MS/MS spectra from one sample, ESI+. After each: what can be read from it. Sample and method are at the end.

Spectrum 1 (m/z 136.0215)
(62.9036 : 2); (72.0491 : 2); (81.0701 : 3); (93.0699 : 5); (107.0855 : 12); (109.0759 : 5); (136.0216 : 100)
Likely inorganic or metal-containing ion. This scan alone may not settle the call. Estimated probability 0.78. Elutes at 7.4 min.

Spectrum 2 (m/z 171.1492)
(55.0547 : 4) C4H7+ loss of C5H12N2O; (70.0682 : 3); (71.8946 : 3); (72.0447 : 54) C3H6NO+ loss of C6H13N; (72.9375 : 8); (83.0856 : 6) C6H11+ loss of C3H8N2O; (89.0710 : 78) C3H9N2O+ loss of C6H10; (90.0801 : 4); (107.9507 : 7); (116.9721 : 8); (125.9607 : 5); (130.9665 : 17); (147.9444 : 4); (148.0110 : 3); (148.9771 : 34); (171.1492 : 100) precursor
Tentatively 3-Cyclohexyl-1,1-dimethylurea, CN(C)C(=O)NC1CCCCC1 (C9H18N2O, [M+H]+). Estimated probability 0.57. Elutes at 7.7 min.
Structure candidates for C9H18N2O [M+H]+, most likely first: 3-Cyclohexyl-1,1-dimethylurea, CN(C)C(=O)NC1CCCCC1, p=57%; something else, p=43%

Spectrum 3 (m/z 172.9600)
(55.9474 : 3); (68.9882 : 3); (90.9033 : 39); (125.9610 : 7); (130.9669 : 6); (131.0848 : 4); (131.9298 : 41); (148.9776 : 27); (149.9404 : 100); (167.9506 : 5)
Likely inorganic or metal-containing ion. Estimated probability 0.80. Elutes at 7.4 min.

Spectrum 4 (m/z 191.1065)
(81.0701 : 7) C6H9+ loss of C6H6O2; (91.9119 : 8); (95.0856 : 9) C7H11+ loss of C5H4O2; (107.0859 : 14) C8H11+ loss of C4H4O2; (109.1014 : 7) C8H13+ loss of C4H2O2; (121.1012 : 14) C9H13+ loss of C3H2O2; (135.1164 : 10) C10H15+ loss of C2O2; (161.0614 : 8); (163.1118 : 8) C11H15O+ loss of CO; (167.0555 : 7); (168.0566 : 9); (169.0350 : 7); (176.0834 : 8) C11H12O2+•; (182.9772 : 7); (191.1066 : 100) precursor
Likely formula C12H14O2 ([M+H]+, ion C12H15O2+). Estimated probability 0.81. Elutes at 7.6 min.
Structure candidates for C12H14O2 [M+H]+, most likely first: Benzyl trans-2-methyl-2-butenoate, CC=C(C)C(=O)OCc1ccccc1, p=22%; 3,5a,6,6a,9a,9b-hexahydro-1H-pentaleno[1,2-c]oxepin-9-one, O=C1C=CC2CC3C=CCOCC3C12, p=16%; something else, p=62%

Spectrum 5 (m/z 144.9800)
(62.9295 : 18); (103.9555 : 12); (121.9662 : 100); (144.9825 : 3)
Likely inorganic or metal-containing ion. This scan alone may not settle the call. Estimated probability 0.78. Elutes at 7.6 min.

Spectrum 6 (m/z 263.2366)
(57.0703 : 14) C4H9+; (67.0546 : 24) C5H7+ loss of C13H24O; (69.0704 : 7) C5H9+ loss of C13H22O; (71.0858 : 4) C5H11+ loss of C13H20O; (79.0545 : 5) C6H7+ loss of C12H24O; (81.0701 : 40) C6H9+ loss of C12H22O; (83.0858 : 6) C6H11+ loss of C12H20O; (91.0541 : 6) C7H7+ loss of C11H24O; (93.0699 : 9) C7H9+ loss of C11H22O; (95.0857 : 33) C7H11+ loss of C11H20O; (98.1194 : 3); (105.0697 : 5) C8H9+ loss of C10H22O; (107.0855 : 6) C8H11+ loss of C10H20O; (109.1013 : 33) C8H13+ loss of C10H18O; (119.0856 : 18) C9H11+ loss of C9H20O; (121.1011 : 21) C9H13+ loss of C9H18O; (123.1172 : 7) C9H15+ loss of C9H16O; (133.1011 : 22) C10H13+ loss of C8H18O; (135.1165 : 6) C10H15+ loss of C8H16O; (137.1317 : 4) C10H17+ loss of C8H14O; (147.1167 : 16) C11H15+ loss of C7H16O; (149.1324 : 7) C11H17+ loss of C7H14O; (151.1490 : 4) C11H19+ loss of C7H12O; (159.9221 : 4); (161.1329 : 18) C12H17+ loss of C6H14O; (163.1484 : 4) C12H19+ loss of C6H12O; (175.1485 : 6) C13H19+ loss of C5H12O; (189.1637 : 6) C14H21+ loss of C4H10O; (245.2263 : 50) C18H29+ loss of H2O; (263.2370 : 100) precursor
Composition C18H31O+; not identified further. Likely class: Fatty Acyls. Estimated probability 1.00. Elutes at 7.6 min.

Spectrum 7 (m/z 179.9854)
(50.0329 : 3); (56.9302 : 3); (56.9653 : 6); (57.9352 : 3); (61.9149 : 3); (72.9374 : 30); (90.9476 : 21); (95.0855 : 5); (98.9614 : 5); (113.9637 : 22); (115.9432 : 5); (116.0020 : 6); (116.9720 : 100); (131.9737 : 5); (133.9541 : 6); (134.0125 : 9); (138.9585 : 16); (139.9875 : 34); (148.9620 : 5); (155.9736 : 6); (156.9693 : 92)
Probably not a sample metabolite as such: iron adduct ion, FeC5H6N3O+. Estimated probability 0.97. Elutes at 7.6 min.

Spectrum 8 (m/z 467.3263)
(53.0496 : 5); (91.0031 : 7); (104.8752 : 6); (146.0601 : 10) C9H8NO+; (159.0918 : 30) C10H11N2+; (188.0710 : 100) C11H10NO2+; (205.0976 : 15) C11H13N2O2+; (394.7352 : 7)
Likely formula C29H42N2O3 ([M+H]+, ion C29H43N2O3+). Likely class: Carboxylic acids and derivatives. Estimated probability 0.86. Elutes at 7.6 min.

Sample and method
Species: Mus musculus
Mass spectrometer: Q Exactive
Study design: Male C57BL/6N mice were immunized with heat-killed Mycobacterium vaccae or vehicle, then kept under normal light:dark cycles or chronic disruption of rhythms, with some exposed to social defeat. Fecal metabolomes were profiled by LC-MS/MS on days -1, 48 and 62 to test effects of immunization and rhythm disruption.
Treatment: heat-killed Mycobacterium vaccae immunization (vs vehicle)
Setting: normal light:dark cycle
Strain: C57BL/6N
Social defeat: SD
Time: day 62
Latitude and longitude as deposited: 40.10 N, 107.25 W
Method: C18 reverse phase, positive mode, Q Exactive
Material: feces
Study: ONR Primary - Stool
